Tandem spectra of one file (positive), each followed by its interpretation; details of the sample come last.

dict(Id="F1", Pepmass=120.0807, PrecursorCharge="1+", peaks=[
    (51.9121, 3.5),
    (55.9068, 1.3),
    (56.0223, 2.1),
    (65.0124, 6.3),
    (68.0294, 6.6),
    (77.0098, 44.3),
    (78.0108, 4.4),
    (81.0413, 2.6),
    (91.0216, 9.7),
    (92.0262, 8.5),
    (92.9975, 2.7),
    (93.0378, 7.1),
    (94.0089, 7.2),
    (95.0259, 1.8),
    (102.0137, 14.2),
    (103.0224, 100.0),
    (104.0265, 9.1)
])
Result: Best ion formula, uncertain: C8H10N+. Some main peaks are unassigned, so the spectrum may be mixed. Retention 1.3 min.

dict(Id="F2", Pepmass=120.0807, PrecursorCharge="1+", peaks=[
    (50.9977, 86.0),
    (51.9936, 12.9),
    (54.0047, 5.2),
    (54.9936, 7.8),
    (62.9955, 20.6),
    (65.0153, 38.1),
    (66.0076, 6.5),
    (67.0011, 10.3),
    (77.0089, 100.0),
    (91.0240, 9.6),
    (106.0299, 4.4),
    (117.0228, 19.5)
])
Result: Best ion formula, uncertain: C8H10N+. This scan alone may not settle the call. Some main peaks are unassigned, so the spectrum may be mixed. Retention 1.3 min.

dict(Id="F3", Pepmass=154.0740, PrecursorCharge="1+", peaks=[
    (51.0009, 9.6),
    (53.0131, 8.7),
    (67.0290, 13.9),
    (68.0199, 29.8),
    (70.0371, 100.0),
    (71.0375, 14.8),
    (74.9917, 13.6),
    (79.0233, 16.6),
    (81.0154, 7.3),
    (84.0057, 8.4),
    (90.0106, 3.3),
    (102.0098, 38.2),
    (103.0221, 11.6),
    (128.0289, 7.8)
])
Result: By mass alone: 67.0290 C3H3N2+. Retention 1.3 min.

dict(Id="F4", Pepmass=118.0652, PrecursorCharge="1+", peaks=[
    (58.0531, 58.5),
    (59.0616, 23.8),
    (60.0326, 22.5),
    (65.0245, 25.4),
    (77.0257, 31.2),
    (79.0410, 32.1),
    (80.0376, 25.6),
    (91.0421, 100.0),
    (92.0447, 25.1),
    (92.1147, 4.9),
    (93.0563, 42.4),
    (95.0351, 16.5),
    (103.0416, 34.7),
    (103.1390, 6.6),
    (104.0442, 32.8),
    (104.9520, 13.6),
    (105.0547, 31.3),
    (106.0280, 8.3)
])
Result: Ion formula C8H8N+; adduct and structure open. This scan alone may not settle the call. (p = 0.90). Retention 1.3 min.

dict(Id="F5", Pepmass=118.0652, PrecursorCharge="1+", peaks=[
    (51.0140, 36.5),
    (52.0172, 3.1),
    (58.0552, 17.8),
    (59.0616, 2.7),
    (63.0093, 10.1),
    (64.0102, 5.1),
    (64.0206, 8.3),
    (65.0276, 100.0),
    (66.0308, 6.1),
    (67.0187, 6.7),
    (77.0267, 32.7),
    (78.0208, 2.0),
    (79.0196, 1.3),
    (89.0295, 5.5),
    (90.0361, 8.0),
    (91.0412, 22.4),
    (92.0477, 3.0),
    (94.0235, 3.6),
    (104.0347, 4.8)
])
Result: Best ion formula, uncertain: C8H8N+. This ion alone may not settle the call. Some main peaks are unassigned, so the spectrum may be mixed. Retention 1.3 min.

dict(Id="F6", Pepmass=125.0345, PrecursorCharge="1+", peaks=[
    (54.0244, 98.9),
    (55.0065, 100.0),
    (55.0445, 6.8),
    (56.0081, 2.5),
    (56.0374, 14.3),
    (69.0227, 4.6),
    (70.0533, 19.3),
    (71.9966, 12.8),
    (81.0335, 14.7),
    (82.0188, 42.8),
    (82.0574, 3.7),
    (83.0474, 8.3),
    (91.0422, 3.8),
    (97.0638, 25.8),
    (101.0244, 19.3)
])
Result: Best ion formula, uncertain: C8H6Na+. This ion alone may not settle the call. Some main peaks are unassigned, so the spectrum may be mixed. Retention 1.3 min.

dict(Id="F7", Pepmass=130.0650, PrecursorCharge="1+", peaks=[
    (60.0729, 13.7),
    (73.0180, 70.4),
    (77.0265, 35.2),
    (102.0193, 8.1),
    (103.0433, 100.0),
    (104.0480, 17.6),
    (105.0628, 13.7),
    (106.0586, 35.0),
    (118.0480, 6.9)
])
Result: Ion formula C9H8N+; adduct and structure open. This scan alone may not settle the call. Retention 1.3 min.

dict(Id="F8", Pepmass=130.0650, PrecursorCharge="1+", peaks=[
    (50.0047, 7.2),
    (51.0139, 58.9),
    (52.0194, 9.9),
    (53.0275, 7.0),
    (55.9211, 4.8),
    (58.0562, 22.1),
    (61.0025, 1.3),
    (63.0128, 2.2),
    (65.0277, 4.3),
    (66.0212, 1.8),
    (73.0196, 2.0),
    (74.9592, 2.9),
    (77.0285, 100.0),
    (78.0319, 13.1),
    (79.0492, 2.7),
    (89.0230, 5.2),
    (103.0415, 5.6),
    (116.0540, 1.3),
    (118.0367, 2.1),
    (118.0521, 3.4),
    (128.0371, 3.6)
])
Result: Ion formula C9H8N+; adduct and structure open. This scan alone may not settle the call. Some main peaks are unassigned, so the spectrum may be mixed. Retention 1.3 min.

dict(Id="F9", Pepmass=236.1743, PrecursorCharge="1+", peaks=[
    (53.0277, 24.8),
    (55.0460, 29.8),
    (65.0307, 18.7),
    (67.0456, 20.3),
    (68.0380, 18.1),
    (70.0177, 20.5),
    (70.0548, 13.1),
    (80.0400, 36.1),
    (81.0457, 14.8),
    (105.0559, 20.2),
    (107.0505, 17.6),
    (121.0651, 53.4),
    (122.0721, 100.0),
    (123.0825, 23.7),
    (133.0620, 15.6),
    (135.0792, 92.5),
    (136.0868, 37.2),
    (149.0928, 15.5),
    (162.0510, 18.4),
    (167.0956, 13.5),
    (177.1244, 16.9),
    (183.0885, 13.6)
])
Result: Candidate ion formulas, none certain: C13H22N3O+ (55% of fragment height). Retention 1.3 min.

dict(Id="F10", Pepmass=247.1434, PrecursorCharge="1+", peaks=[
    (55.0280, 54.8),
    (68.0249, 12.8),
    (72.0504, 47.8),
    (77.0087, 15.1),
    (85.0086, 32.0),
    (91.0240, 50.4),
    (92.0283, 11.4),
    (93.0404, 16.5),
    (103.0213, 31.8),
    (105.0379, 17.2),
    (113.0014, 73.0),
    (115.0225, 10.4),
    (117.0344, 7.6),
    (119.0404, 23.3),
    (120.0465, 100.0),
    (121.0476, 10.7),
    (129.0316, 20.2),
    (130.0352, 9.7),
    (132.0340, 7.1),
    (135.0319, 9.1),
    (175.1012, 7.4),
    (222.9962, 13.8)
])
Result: Best ion formula, uncertain: C14H19N2O2+. This scan alone may not settle the call. Some main peaks are unassigned, so the spectrum may be mixed. Retention 1.4 min.

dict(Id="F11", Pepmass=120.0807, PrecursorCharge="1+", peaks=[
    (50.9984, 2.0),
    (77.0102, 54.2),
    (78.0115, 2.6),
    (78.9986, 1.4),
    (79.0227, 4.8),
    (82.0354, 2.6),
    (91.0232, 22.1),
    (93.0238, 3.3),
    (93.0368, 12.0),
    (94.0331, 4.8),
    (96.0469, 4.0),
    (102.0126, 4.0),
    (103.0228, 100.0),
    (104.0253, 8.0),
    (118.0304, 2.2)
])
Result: Best ion formula, uncertain: C8H10N+. Some main peaks are unassigned, so the spectrum may be mixed. Retention 1.4 min.

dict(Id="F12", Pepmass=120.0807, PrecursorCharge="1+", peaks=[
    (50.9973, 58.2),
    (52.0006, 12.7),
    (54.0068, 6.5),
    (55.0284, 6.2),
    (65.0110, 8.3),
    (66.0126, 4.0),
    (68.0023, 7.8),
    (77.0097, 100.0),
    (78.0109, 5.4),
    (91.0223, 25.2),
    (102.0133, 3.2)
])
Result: Best ion formula, uncertain: C8H10N+. This scan alone may not settle the call. Some main peaks are unassigned, so the spectrum may be mixed. Retention 1.4 min.

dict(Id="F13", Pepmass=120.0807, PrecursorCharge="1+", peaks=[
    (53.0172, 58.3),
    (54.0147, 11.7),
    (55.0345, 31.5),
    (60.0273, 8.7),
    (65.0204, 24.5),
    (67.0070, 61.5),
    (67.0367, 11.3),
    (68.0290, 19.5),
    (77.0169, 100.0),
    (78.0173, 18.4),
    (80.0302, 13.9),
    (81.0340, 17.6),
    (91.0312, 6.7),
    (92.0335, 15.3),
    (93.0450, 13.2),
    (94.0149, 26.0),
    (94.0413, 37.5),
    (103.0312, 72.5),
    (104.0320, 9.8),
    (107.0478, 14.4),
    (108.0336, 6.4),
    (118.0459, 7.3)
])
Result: Ion formula C8H10N+; adduct and structure open. This scan alone may not settle the call. Some main peaks are unassigned, so the spectrum may be mixed. Retention 1.4 min.

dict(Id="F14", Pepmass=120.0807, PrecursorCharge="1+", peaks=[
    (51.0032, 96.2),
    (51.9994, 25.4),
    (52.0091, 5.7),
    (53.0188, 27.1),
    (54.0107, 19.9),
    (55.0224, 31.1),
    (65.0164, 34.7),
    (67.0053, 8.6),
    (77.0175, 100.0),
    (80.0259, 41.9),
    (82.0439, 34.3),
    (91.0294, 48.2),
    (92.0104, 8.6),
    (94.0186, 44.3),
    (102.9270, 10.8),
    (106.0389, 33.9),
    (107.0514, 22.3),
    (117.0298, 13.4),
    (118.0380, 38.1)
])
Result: Ion formula C8H10N+; adduct and structure open. This scan alone may not settle the call. Some main peaks are unassigned, so the spectrum may be mixed. Retention 1.4 min.

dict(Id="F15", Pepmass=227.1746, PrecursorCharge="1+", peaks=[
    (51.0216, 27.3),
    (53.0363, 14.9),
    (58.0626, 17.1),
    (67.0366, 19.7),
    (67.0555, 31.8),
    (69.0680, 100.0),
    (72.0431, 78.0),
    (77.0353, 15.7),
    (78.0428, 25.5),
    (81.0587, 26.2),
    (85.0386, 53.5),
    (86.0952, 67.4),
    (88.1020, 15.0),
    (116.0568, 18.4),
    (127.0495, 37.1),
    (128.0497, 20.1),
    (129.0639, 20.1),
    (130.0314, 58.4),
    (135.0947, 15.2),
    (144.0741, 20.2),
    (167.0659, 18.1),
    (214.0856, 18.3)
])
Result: C12H23N2O2+; most likely C12H22N2O2 as [M+H]+. No structure assigned. Likely class: Carboxylic acids and derivatives. This scan alone may not settle the call. (p = 0.93). Retention 1.4 min.
Annotated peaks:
- m/z 51.0216 C4H3+
- m/z 67.0555 C5H7+
- m/z 72.0431 C3H6NO+
- m/z 85.0386 C3H5N2O+
- m/z 86.0952 C5H12N+
- m/z 127.0495 C5H7N2O2+
- m/z 129.0639 C5H9N2O2+ (loss of C7H14)

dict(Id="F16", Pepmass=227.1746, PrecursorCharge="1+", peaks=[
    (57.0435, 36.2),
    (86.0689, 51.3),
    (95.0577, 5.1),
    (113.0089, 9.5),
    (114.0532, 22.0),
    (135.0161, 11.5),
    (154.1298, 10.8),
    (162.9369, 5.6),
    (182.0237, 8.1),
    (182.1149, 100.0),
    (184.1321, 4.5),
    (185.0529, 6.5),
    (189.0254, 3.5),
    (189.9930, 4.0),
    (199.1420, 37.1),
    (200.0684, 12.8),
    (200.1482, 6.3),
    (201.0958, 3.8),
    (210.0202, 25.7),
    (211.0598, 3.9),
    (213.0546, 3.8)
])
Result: Best ion formula, uncertain: C12H23N2O2+. Retention 1.5 min.

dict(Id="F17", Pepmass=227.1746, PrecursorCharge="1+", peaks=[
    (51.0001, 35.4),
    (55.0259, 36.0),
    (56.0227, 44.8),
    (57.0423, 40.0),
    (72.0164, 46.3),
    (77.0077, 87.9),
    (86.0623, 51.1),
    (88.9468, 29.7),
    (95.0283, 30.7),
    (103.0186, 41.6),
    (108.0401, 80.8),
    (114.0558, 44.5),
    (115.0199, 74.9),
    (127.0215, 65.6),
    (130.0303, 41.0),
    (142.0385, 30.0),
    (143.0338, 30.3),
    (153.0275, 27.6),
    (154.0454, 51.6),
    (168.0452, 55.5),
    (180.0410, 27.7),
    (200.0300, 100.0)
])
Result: Best ion formula, uncertain: C12H23N2O2+. This scan alone may not settle the call. Some main peaks are unassigned, so the spectrum may be mixed. Retention 1.5 min.

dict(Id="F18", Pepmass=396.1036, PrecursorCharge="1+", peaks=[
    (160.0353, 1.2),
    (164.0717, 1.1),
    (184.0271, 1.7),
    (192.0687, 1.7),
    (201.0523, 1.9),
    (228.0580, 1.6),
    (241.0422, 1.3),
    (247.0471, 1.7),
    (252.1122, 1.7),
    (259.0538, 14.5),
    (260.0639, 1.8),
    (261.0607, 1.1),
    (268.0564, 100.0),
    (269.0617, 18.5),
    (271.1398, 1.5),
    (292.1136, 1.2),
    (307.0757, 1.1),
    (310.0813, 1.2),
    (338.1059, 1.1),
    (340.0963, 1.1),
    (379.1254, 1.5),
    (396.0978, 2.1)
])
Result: Candidate ion formulas, none certain: C16H18N3O9+ (88% of fragment height). Retention 1.5 min.

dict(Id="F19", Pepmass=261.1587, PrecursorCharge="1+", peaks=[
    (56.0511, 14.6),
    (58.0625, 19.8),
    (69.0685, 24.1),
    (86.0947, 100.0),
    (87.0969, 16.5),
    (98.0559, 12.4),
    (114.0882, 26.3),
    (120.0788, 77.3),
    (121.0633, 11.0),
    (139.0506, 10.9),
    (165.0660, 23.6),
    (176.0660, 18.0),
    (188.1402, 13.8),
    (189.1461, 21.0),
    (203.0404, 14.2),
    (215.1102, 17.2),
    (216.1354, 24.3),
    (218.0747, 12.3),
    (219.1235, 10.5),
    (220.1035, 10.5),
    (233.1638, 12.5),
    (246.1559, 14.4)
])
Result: C15H21N2O2+; most likely C15H20N2O2 as [M+H]+. No structure assigned. (p = 0.82). Retention 1.5 min.
Annotated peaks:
- m/z 69.0685 C5H9+
- m/z 86.0947 C5H12N+
- m/z 120.0788 C8H10N+
- m/z 121.0633 C8H9O+
- m/z 139.0506 C6H7N2O2+
- m/z 165.0660 C8H9N2O2+ (loss of C7H12)
- m/z 216.1354 C14H18NO+ (loss of CH3NO)
- m/z 233.1638 C14H21N2O+ (loss of CO)

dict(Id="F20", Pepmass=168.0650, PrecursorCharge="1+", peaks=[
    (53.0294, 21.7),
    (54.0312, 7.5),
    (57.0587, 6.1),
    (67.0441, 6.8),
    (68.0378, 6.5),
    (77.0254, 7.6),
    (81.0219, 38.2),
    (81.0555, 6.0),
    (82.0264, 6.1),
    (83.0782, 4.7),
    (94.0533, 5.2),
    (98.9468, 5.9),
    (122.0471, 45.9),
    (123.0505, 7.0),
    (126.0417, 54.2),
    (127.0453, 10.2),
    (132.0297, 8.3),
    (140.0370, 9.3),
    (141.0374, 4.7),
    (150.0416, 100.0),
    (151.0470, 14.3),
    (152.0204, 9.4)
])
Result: Best ion formula, uncertain: C8H10NO3+. This scan alone may not settle the call. Some main peaks are unassigned, so the spectrum may be mixed. Retention 1.5 min.

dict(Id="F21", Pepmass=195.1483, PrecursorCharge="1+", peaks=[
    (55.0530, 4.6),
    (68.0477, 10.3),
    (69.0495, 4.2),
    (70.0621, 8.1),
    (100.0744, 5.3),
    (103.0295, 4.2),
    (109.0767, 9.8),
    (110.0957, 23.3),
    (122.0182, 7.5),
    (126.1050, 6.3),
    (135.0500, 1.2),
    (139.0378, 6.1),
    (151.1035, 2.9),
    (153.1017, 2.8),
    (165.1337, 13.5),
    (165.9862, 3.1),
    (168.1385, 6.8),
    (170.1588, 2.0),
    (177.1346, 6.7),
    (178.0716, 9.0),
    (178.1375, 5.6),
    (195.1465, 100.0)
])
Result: Best ion formula, uncertain: C11H19N2O+. Retention 1.6 min.

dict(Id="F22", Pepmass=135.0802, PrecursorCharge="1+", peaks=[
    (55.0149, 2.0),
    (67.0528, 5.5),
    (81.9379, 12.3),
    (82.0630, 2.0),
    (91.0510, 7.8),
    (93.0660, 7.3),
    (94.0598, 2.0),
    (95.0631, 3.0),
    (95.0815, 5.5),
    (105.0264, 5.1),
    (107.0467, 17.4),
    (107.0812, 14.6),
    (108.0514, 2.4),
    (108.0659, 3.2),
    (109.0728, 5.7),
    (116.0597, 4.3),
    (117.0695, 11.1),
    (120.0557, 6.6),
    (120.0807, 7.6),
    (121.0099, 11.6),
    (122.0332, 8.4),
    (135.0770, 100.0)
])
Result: Mass differences fit H2O to 117.0695. Retention 1.6 min.

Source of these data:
Sample origin: Antarctic bacteria
MS platform: Agilent QTOF
Data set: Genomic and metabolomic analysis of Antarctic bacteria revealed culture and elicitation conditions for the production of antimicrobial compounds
Keywords: Metabolome, Antarctic, Bacteria
